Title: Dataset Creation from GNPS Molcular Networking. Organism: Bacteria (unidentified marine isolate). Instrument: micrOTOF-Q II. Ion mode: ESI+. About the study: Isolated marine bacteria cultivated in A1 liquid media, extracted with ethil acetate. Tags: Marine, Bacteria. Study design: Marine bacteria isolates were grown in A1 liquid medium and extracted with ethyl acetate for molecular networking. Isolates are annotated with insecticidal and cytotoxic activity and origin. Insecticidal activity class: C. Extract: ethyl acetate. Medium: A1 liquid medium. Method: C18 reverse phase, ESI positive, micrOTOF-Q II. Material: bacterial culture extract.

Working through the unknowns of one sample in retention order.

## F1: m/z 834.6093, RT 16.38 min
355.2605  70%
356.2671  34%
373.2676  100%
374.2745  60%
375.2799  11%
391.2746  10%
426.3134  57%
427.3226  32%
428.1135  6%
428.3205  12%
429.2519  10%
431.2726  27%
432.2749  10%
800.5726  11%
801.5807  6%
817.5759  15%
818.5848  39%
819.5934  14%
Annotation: Composition C48H84NO10+; not identified further. Likely class: Steroids and steroid derivatives.
Assigned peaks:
  355.2605 = C24H35O2+
  356.2671 = C24H36O2+•
  426.3134 = C31H40N+
  427.3226 = C31H41N+•
  431.2726 = C33H35+
  800.5726 = C48H80O9+•
  817.5759 = C48H81O10+ loss of NH3
  818.5848 = C48H82O10+•

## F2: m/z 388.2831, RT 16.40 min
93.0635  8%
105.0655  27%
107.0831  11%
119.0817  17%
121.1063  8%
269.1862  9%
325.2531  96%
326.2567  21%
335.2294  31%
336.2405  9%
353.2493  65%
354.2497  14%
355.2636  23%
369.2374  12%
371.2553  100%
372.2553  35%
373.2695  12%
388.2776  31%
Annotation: Best ion formula, uncertain: C24H38NO3+.

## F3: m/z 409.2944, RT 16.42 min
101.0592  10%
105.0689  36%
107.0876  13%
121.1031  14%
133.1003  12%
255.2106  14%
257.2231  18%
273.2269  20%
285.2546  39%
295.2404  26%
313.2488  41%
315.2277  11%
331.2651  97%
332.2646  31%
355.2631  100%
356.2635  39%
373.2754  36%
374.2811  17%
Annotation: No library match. No confident formula. Losses from the precursor: 3 H2O to 355.2631. By mass alone: 133.1003 C10H13+, 105.0689 C8H9+.

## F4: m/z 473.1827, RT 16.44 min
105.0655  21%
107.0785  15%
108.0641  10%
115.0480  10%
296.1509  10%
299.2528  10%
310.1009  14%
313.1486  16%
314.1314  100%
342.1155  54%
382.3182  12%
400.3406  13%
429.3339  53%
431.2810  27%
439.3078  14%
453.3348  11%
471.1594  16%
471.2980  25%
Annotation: Best ion formula, uncertain: C26H25N4O5+. This scan alone may not settle the call.

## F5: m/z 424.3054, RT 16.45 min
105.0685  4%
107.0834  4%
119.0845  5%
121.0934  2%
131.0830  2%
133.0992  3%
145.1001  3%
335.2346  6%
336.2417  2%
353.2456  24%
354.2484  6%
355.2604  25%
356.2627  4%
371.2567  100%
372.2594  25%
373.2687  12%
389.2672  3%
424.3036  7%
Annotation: Likely 3-Dehydrocholic acid, CC(CCC(=O)O)C1CCC2C3C(O)CC4CC(=O)CCC4(C)C3CC(O)C12C or a close isomer (C24H38O5, [M+NH4]+). Likely class: Steroids and steroid derivatives.
Chance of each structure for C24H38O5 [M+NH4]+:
  0.37 3-Dehydrocholic acid, CC(CCC(=O)O)C1CCC2C3C(O)CC4CC(=O)CCC4(C)C3CC(O)C12C
  0.63 other
Assigned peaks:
  105.0685 = C8H9+
  119.0845 = C9H11+
  335.2346 = C24H31O+ loss of H11NO4
  353.2456 = C24H33O2+ loss of H9NO3
  371.2567 = C24H35O3+ loss of 2 H2O + NH3
  424.3036 = precursor

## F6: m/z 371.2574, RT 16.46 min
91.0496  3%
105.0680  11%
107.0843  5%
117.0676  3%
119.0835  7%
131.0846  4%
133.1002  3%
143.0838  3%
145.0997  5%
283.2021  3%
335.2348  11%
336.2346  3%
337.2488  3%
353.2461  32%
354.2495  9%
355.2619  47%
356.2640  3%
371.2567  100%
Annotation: Composition C24H35O3+; not identified further. May be an in-source fragment.

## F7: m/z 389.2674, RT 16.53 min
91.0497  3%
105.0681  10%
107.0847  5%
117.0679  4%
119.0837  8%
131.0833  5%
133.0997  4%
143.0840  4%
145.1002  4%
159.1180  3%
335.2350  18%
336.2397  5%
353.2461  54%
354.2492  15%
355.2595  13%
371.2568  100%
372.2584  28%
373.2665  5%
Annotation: C24H37O4+; most likely C24H36O4 as [M+H]+. No structure assigned. Likely class: Steroids and steroid derivatives.
Assigned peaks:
  107.0847 = C8H11+
  145.1002 = C11H13+
  335.2350 = C24H31O+ loss of 3 H2O
  353.2461 = C24H33O2+ loss of 2 H2O
  371.2568 = C24H35O3+ loss of H2O

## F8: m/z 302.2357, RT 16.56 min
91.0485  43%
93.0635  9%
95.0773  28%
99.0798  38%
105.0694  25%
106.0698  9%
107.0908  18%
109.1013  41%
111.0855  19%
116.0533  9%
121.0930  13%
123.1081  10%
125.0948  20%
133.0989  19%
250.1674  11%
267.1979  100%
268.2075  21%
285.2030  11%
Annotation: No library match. No confident formula. Losses from the precursor: H2O + NH3 to 267.1979. By mass alone: 109.1013 C8H13+.

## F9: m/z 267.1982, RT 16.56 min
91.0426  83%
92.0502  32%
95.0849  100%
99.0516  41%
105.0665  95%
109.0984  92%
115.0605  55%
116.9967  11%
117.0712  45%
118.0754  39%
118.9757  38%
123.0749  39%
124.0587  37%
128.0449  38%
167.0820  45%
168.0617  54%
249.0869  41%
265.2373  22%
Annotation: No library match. No confident formula.

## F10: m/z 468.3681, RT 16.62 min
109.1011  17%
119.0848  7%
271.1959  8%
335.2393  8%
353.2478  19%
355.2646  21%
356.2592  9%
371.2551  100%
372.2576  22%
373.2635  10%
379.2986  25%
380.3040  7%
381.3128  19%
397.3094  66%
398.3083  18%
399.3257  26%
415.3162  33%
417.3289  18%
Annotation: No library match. Formula candidates: C27H50NO5+ (49% of fragment height). By mass alone: 119.0848 C9H11+, 109.1011 C8H13+.

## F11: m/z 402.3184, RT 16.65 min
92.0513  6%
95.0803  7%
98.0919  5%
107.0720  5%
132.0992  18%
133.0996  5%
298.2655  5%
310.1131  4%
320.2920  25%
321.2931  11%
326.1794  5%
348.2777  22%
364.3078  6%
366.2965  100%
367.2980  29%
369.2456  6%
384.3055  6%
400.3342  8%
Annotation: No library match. Formula candidates: C22H44NO5+ (33% of fragment height). Losses from the precursor: 2 H2O to 366.2965.

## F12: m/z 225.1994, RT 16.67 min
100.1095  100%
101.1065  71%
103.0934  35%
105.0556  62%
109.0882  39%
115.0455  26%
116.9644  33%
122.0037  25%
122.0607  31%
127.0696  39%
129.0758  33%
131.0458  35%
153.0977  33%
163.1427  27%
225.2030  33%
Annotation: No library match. No confident formula.

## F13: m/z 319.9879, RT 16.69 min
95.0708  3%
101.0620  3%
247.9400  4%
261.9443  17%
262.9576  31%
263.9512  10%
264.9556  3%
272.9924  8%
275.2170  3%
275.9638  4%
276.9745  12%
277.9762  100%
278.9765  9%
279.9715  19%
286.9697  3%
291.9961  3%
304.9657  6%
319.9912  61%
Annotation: Likely inorganic or metal-containing ion. This scan alone may not settle the call.

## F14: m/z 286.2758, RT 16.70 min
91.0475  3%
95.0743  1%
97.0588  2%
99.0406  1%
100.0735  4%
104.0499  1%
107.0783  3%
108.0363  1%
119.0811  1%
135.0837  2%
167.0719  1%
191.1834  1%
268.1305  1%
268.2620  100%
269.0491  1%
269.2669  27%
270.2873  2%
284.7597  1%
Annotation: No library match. Formula candidates: C17H36NO2+ (32% of fragment height). If right, neutral C17H35NO2, [M+H]+.

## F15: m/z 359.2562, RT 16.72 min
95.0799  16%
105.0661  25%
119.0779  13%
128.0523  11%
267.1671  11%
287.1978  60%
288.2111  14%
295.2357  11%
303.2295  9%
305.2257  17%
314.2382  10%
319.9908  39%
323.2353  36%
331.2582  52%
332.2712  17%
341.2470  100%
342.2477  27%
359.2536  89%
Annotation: Composition C23H35O3+; not identified further. This scan alone may not settle the call.
